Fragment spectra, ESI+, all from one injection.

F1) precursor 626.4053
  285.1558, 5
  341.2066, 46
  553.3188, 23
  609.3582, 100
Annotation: Composition C37H56NO7+; not identified further. This scan alone may not settle the call. Much of the strong signal is not assigned to this ion. Retention time: 1296 s.

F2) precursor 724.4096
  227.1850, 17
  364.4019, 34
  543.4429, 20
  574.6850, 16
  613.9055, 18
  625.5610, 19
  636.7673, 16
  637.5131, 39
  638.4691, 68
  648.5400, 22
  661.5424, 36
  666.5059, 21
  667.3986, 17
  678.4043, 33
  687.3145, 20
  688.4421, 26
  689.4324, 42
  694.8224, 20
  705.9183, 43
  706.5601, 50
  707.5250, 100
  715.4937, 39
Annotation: Precursor loses CH2O2 to 678.4043. Retention time: 1181 s.

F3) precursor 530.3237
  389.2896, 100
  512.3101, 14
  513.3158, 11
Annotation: Candidate ion formulas, none certain: C25H50NNaO7P+ 0.50; C29H44N3O6+ 0.10. The first would be C25H50NO7P as [M+Na]+. Retention time: 1201 s.

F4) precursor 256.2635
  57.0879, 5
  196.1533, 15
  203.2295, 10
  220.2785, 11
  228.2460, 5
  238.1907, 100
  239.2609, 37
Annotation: Ion formula probably C16H34NO+. This scan alone may not settle the call. Much of the strong signal is not assigned to this ion. Retention time: 1216 s.

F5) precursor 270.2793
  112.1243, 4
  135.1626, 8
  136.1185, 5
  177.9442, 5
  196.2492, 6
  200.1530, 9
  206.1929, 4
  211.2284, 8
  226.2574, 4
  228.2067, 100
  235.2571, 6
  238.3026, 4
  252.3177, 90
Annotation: Ion formula probably C17H36NO+. This scan alone may not settle the call. Much of the strong signal is not assigned to this ion. Retention time: 1203 s.

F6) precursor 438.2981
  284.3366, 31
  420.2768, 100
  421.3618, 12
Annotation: Composition C21H45NO6P+; not identified further. This scan alone may not settle the call. Much of the strong signal is not assigned to this ion. Retention time: 1301 s.

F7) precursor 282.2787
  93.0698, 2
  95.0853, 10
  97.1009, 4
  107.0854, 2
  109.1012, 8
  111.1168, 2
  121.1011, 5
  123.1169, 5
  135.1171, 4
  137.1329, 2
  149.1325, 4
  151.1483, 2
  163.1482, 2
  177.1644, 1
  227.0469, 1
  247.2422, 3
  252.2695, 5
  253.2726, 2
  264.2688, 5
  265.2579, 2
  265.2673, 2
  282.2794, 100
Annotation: Probably SPB 18:1;O2, C18H37NO2, as [M+H-H2O]+. (p = 0.73). Retention time: 1189 s.
Peak assignments: 93.0698: C7H9+; 95.0853: C7H11+; 97.1009: C7H13+; 107.0854: C8H11+; 109.1012: C8H13+; 111.1168: C8H15+; 121.1011: C9H13+; 123.1169: C9H15+; 135.1171: C10H15+; 137.1329: C10H17+; 149.1325: C11H17+; 151.1483: C11H19+; 247.2422: C18H31+ (H2O + NH3 lost); 252.2695: C17H34N+ (CH2O lost); 264.2688: C18H34N+ (H2O lost); 282.2794: C18H36NO+ (precursor)

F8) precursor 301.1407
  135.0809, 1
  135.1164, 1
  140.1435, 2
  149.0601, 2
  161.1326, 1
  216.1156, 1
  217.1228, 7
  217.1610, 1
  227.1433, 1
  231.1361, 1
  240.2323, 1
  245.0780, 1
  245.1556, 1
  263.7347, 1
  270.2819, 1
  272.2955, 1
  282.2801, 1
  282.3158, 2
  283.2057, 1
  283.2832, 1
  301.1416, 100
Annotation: Ion formula probably C16H22NaO4+. The call may need more than this one scan. (p = 0.66). Retention time: 1284 s.
Peak assignments: 135.0809: C9H11O+; 135.1164: C10H15+; 149.0601: C9H9O2+; 161.1326: C12H17+; 217.1228: C14H17O2+ (C2H5NaO2 lost); 227.1433: C16H19O+ (H3NaO3 lost); 231.1361: C13H20NaO2+ (C3H2O2 lost); 245.0780: C12H14NaO4+ (C4H8 lost); 301.1416: C16H22NaO4+ (precursor)
Candidates for C16H22O4 [M+Na]+, with the chance of each: Dibutyl phthalate, CCCCOC(=O)c1ccccc1C(=O)OCCCC (14%); Diisobutyl phthalate, CC(C)COC(=O)c1ccccc1C(=O)OCC(C)C (3%); not listed (83%)

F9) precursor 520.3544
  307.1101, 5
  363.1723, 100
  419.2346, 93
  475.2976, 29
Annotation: [M+NH4]+ of C30H47O4P; best candidate, uncertain: bis(2,4-ditert-butylphenyl) ethyl phosphate, CCOP(=O)(Oc1ccc(C(C)(C)C)cc1C(C)(C)C)Oc1ccc(C(C)(C)C)cc1C(C)(C)C. This scan alone may not settle the call. (p = 0.65). Retention time: 1170 s.
Peak assignments: 307.1101: C16H20O4P+; 363.1723: C20H28O4P+; 419.2346: C24H36O4P+; 475.2976: C28H44O4P+ (C2H7N lost)
Candidates for C30H47O4P [M+NH4]+, with the chance of each: bis(2,4-ditert-butylphenyl) ethyl phosphate, CCOP(=O)(Oc1ccc(C(C)(C)C)cc1C(C)(C)C)Oc1ccc(C(C)(C)C)cc1C(C)(C)C (65%); not listed (35%)

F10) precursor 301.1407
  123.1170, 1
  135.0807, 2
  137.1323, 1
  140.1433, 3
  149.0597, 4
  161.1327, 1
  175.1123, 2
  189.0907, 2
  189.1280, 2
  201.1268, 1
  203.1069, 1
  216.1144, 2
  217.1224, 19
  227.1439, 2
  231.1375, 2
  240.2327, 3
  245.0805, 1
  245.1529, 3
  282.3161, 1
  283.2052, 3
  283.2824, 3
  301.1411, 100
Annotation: Likely formula C16H22O4 ([M+Na]+, ion C16H22NaO4+). Another ion of the same compound would help confirm this. (p = 0.75). Retention time: 1196 s.
Peak assignments: 123.1170: C9H15+; 135.0807: C9H11O+; 137.1323: C10H17+; 149.0597: C9H9O2+; 161.1327: C12H17+; 175.1123: C12H15O+; 189.0907: C12H13O2+; 189.1280: C13H17O+; 201.1268: C14H17O+; 203.1069: C13H15O2+ (C3H7NaO2 lost); 216.1144: C14H16O2+•; 217.1224: C14H17O2+ (C2H5NaO2 lost); 227.1439: C16H19O+ (H3NaO3 lost); 231.1375: C15H19O2+ (CH3NaO2 lost); 301.1411: C16H22NaO4+ (precursor)

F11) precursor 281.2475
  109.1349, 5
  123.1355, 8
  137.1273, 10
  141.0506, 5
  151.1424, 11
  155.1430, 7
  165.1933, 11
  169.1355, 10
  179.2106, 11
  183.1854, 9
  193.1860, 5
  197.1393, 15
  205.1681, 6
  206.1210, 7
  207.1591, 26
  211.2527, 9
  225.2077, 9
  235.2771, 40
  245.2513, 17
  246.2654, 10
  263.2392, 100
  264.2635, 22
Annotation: Ion formula probably C18H33O2+. Much of the strong signal is not assigned to this ion. Retention time: 1201 s.

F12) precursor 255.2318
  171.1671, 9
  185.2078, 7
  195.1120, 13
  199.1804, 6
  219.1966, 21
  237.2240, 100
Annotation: Likely formula C16H30O2 ([M+H]+, ion C16H31O2+). Retention time: 1302 s.

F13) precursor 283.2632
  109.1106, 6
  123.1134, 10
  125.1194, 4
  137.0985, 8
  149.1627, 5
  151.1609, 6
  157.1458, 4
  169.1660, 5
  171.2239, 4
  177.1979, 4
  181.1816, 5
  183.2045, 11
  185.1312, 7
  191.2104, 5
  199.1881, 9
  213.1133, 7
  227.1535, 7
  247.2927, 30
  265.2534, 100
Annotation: A weak lead: FA 18:1, C18H34O2, [M+H]+. (p = 0.62). Retention time: 1246 s.
Peak assignments: 265.2534: C18H33O+ (H2O lost)

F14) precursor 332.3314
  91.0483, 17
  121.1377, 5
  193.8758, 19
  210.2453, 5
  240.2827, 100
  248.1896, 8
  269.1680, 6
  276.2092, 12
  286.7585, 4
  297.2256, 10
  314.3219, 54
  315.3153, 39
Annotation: Composition C23H42N+; not identified further. This scan alone may not settle the call. Retention time: 1217 s.

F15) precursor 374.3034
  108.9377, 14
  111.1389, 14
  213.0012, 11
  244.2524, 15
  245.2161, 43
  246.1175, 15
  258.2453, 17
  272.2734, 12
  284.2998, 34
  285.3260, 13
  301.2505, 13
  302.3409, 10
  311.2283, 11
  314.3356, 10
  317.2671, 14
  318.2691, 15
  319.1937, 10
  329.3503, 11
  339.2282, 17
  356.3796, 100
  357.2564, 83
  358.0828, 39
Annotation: Composition C22H41NNaO2+; not identified further. Another ion of the same compound would help confirm this. Much of the strong signal is not assigned to this ion. Retention time: 1282 s.

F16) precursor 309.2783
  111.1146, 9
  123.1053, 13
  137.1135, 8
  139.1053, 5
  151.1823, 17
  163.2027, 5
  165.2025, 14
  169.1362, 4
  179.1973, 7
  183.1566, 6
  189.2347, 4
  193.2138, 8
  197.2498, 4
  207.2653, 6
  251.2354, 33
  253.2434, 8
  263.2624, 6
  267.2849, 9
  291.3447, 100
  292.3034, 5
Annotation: Composition C20H37O2+; not identified further. This scan alone may not settle the call. Much of the strong signal is not assigned to this ion. Retention time: 1251 s.

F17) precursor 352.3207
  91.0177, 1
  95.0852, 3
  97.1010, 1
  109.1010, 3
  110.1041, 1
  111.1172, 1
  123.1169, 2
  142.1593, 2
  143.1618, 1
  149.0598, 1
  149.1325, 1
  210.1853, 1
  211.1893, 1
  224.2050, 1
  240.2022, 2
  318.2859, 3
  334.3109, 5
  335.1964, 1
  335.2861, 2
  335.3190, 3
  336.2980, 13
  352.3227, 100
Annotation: Composition C22H42NO2+; not identified further. Retention time: 1263 s.

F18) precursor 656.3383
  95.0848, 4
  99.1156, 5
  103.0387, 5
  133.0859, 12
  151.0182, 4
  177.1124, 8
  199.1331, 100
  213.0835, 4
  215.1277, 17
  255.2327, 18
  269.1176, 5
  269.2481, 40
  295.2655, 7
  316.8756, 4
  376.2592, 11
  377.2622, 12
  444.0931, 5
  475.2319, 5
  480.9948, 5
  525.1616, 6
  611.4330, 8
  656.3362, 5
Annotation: Small ions: 133.0859 C6H13O3+, 103.0387 C4H7O3+. Retention time: 1177 s.

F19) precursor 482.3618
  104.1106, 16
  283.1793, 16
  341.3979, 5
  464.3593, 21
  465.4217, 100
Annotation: Composition C24H53NO6P+; not identified further. This scan alone may not settle the call. Much of the strong signal is not assigned to this ion. Retention time: 1221 s.

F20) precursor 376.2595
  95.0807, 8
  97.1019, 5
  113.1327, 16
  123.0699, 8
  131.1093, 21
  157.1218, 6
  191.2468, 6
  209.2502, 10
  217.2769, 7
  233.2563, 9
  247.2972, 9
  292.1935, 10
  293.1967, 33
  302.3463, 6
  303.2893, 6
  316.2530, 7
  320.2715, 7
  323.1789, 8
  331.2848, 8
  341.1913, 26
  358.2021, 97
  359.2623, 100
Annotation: Small ions: 113.1327 C8H17+, 97.1019 C7H13+. Retention time: 1208 s.

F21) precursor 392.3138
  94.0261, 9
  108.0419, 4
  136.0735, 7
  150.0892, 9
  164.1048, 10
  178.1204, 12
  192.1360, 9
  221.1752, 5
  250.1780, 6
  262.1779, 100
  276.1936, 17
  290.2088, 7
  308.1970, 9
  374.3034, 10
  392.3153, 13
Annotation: Candidate ion formulas, none certain: C22H43NNaO3+ 0.09. Retention time: 1264 s.

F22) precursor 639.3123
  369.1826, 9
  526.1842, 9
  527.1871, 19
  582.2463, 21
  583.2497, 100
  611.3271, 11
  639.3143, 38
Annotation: Precursor loses C4H8 to 583.2497. Candidate ion formulas, none certain: C34H48NaO10+ 0.13. Retention time: 1193 s.

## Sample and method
Source: Homo sapiens
Acquired on: LTQ Orbitrap Velos
Study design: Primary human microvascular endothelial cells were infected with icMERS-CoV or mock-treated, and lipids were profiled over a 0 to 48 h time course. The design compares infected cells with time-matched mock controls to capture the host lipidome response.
Sample: time: 0 h; treatment: mock infection; material: primary human microvascular endothelial cells; extract: MPLEx chloroform phase (lipids); method: lipidomics, positive mode, HSS T3 column, LTQ Orbitrap Velos
Study: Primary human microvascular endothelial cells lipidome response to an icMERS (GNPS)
